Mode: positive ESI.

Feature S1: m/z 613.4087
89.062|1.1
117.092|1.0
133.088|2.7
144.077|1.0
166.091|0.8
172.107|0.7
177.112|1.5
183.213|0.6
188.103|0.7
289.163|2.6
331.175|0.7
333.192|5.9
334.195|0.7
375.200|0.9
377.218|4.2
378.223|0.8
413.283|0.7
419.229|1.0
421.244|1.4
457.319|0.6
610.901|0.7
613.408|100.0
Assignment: Fragments with one fitting formula: 117.092 C6H13O2+. RT = 529 s

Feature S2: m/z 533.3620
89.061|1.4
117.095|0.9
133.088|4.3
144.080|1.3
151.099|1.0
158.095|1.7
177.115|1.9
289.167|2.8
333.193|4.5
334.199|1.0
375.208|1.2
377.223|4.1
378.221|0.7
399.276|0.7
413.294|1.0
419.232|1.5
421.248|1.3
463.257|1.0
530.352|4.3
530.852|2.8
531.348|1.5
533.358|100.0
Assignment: Fragments with one fitting formula: 144.080 C10H10N+. RT = 505 s

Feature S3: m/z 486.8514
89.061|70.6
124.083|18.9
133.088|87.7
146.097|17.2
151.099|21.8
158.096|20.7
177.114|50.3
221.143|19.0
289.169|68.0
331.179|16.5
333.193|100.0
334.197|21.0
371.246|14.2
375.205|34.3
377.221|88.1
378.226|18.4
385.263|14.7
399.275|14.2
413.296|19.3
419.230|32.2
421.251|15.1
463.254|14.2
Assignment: Fragments with one fitting formula: 158.096 C11H12N+, 146.097 C10H12N+. RT = 508 s

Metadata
Source given for the study: food metagenome
Acquired on: maXis
Preparation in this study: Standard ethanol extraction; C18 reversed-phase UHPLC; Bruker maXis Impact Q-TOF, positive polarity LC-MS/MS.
Extract: ethanol
Method: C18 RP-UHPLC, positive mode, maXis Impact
Treatment: cooked
Dataset: GFOP - Food - Plate12 fruit vegetable
